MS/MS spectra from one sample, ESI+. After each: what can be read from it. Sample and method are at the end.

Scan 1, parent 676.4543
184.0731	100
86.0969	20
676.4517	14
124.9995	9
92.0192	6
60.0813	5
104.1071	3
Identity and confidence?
Best ion formula, uncertain: C35H67NO9P+. Elutes at 286 s.
Peak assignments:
- 676.4517: precursor
- 184.0731: C5H15NO4P+
- 124.9995: C2H6O4P+
- 86.0969: C5H12N+
- 60.0813: C3H10N+

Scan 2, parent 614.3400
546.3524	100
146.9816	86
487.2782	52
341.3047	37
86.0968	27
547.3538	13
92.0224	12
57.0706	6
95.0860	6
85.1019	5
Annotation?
Small ions: 95.0860 C7H11+, 86.0968 C5H12N+, 85.1019 C6H13+. Possible markers: 86.0968 (leucine or isoleucine immonium). Elutes at 287 s.

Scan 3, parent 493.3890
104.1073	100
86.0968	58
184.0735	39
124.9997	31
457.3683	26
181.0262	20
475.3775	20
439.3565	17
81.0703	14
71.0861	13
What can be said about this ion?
Losses from the precursor: 2 H2O to 457.3683. Small ions: 104.1073 C5H14NO+, 86.0968 C5H12N+, 81.0703 C6H9+, 71.0861 C5H11+. Possible markers: 104.1073 (choline). Elutes at 287 s.

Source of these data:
Instrument: Q-Exactive MS
Study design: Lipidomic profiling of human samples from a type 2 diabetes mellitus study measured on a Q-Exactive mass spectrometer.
Run type: pooled QC
Study: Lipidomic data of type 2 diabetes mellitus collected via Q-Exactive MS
